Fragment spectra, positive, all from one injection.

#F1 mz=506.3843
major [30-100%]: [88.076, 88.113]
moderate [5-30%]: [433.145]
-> Tentative formulas, best first: C30H52NO5+, score 0.65. Top candidate: [M+H]+ of C30H51NO5. Assuming C30H52NO5+: assigned ions: 88.113 C5H14N+, 88.076 C4H10NO+. Retention time: 4.8 min.

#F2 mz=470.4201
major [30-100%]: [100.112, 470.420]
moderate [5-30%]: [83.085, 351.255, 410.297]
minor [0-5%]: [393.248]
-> Composition C28H56NO4+; not identified further. A better scan would help confirm this. Confidence 0.94. Retention time: 4.2 min.
Fragment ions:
  470.420 = C28H56NO4+ precursor
  100.112 = C6H14N+
  83.085 = C6H11+

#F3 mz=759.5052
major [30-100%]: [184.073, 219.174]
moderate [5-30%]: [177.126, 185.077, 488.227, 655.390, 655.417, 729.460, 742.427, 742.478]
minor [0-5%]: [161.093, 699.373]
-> Precursor loses NH3 to 742.478. Tentative formulas, best first: C45H67N4O6+, score 0.14. Retention time: 4.4 min.

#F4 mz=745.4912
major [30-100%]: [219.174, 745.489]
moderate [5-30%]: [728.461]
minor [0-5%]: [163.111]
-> Tentatively CC(C)(C)c1cc(Cn2c(=O)n(Cc3cc(C(C)(C)C)c(O)c(C(C)(C)C)c3)c(=O)n(Cc3cc(C(C)(C)C)c(O)c(C(C)(C)C)c3)c2=O)ccc1O (C44H61N3O6, [M+NH4]+). Confidence 0.67. Retention time: 4.1 min.
Possible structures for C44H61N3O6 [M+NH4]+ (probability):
  CC(C)(C)c1cc(Cn2c(=O)n(Cc3cc(C(C)(C)C)c(O)c(C(C)(C)C)c3)c(=O)n(Cc3cc(C(C)(C)C)c(O)c(C(C)(C)C)c3)c2=O)ccc1O: 0.67
  something else: 0.33
Fragment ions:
  745.489 = C44H65N4O6+ precursor
  728.461 = C44H62N3O6+ loss of NH3
  219.174 = C15H23O+
  163.111 = C11H15O+

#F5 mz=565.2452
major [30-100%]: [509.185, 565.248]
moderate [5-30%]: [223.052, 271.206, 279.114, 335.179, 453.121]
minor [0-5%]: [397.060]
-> Tentative composition C29H43O7P2+. Confidence 0.58. Retention time: 4.7 min.
Fragment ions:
  565.248 = C29H43O7P2+ precursor
  509.185 = C25H35O7P2+ loss of C4H8
  453.121 = C21H27O7P2+ loss of C8H16
  397.060 = C17H19O7P2+ loss of C12H24
  279.114 = C15H20O3P+
  271.206 = C19H27O+
  223.052 = C11H12O3P+

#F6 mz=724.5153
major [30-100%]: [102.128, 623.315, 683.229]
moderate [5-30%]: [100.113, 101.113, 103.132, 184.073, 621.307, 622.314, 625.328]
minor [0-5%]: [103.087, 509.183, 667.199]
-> By mass alone: 102.128 C6H16N+, 100.113 C6H14N+. Retention time: 4.6 min.

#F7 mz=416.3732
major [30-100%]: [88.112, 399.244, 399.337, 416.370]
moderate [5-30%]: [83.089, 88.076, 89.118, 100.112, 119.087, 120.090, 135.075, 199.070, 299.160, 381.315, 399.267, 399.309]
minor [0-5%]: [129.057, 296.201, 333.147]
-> By mass alone: 100.112 C6H14N+, 88.112 C5H14N+, 88.076 C4H10NO+. Retention time: 4.2 min.

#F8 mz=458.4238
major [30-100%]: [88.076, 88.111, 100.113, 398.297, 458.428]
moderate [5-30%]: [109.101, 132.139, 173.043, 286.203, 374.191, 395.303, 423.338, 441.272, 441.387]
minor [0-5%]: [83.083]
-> By mass alone: 109.101 C8H13+, 100.113 C6H14N+, 88.111 C5H14N+, 88.076 C4H10NO+. Retention time: 4.2 min.

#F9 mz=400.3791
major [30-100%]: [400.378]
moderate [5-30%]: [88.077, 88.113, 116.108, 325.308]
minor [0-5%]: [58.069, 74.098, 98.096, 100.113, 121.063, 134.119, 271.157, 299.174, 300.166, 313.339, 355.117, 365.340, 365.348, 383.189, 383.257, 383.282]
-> Likely formula C24H49NO3 ([M+H]+, ion C24H50NO3+). Retention time: 4.3 min.

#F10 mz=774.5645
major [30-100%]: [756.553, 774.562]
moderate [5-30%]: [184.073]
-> Likely the lipid PC 34:2;O (C42H80NO9P, [M+H]+). Confidence 0.75. Retention time: 4.4 min.
Fragment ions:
  774.562 = C42H81NO9P+ precursor
  756.553 = C42H79NO8P+ loss of H2O
  184.073 = C5H15NO4P+

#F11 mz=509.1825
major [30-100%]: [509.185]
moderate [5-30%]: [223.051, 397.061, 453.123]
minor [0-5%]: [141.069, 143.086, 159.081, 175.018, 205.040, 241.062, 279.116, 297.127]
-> Likely metal adduct ion. Confidence 0.66. Retention time: 4.7 min.

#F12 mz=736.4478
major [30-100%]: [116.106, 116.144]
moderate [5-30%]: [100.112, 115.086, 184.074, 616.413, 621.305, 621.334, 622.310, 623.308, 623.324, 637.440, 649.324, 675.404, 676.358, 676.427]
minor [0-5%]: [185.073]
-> Precursor loses C2H4O2 to 676.427. By mass alone: 116.144 C7H18N+, 115.086 C5H11N2O+, 100.112 C6H14N+. Retention time: 4.8 min.

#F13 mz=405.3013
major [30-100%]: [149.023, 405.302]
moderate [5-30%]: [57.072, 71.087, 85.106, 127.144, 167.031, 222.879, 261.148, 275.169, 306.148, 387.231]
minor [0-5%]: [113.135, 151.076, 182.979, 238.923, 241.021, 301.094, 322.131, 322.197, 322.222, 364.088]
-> Composition C25H41O4+; not identified further. A better scan would help confirm this. Retention time: 4.2 min.

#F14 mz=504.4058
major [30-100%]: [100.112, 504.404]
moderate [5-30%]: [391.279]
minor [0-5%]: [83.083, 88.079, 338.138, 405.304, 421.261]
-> Tentative composition C31H54NO4+. A better scan would help confirm this. Confidence 0.71. Retention time: 4.3 min.
Fragment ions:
  504.404 = C31H54NO4+ precursor
  100.112 = C6H14N+

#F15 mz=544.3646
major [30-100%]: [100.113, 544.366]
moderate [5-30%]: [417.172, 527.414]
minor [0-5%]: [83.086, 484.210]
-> By mass alone: 100.113 C6H14N+. Tentative formulas, best first: C32H50NO6+, score 0.15. Retention time: 4.5 min.

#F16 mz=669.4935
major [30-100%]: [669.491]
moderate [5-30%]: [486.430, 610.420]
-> Tentatively the lipid SM 30:1;O2 (C35H71N2O6P, [M+Na]+). Confidence 0.54. Retention time: 4.3 min.
Fragment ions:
  669.491 = C35H71N2NaO6P+ precursor
  610.420 = C32H62NNaO6P+ loss of C3H9N

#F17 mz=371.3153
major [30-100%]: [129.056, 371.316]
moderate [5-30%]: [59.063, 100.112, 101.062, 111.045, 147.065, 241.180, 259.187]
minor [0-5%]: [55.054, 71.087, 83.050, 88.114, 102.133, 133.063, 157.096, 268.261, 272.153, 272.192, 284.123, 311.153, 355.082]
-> Composition C22H43O4+; not identified further. A better scan would help confirm this. Retention time: 4.2 min.

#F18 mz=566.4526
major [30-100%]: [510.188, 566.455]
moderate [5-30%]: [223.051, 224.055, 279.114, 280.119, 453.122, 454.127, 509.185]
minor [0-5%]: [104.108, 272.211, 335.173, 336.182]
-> Tentative composition C30H65NO6P+. Retention time: 4.7 min.

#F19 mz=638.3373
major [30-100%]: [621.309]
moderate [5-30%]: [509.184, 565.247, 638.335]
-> Tentative composition C33H54NO7P2+. Confidence 0.59. Retention time: 4.6 min.
Possible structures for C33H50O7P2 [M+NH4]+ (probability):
  CC(C)(C)c1ccc(OP2OCC3(CO2)COP(=O)(Oc2ccc(C(C)(C)C)cc2C(C)(C)C)OC3)c(C(C)(C)C)c1: 0.39
  something else: 0.61
Fragment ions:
  638.335 = C33H54NO7P2+ precursor
  621.309 = C33H51O7P2+ loss of NH3
  565.247 = C29H43O7P2+ loss of C4H11N
  509.184 = C25H35O7P2+ loss of C8H19N

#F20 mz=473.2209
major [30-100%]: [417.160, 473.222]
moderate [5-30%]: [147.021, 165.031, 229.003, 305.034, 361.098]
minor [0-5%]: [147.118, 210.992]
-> Precursor loses C4H8 to 417.160. Tentative formulas, best first: C23H39O6P2+, score 0.22. Retention time: 4.5 min.

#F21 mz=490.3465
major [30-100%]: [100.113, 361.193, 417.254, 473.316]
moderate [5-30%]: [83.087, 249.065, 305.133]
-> Tentative composition C29H49NO3P+. Confidence 0.64. Retention time: 4.6 min.
Fragment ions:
  473.316 = C29H46O3P+ loss of NH3
  417.254 = C25H38O3P+ loss of C4H11N
  361.193 = C21H30O3P+ loss of C8H19N

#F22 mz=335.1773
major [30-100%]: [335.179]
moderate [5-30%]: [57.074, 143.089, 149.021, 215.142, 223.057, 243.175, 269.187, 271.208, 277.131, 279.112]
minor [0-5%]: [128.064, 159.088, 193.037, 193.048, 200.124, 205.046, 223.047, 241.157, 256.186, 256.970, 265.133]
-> Tentative composition C19H28O3P+. Possibly formed in the source. Retention time: 4.6 min.

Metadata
Organism or sample type: Homo sapiens
Material: plasma
Method: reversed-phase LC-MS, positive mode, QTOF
Clinical group: healthy control
Treatment: peak exercise
Dataset: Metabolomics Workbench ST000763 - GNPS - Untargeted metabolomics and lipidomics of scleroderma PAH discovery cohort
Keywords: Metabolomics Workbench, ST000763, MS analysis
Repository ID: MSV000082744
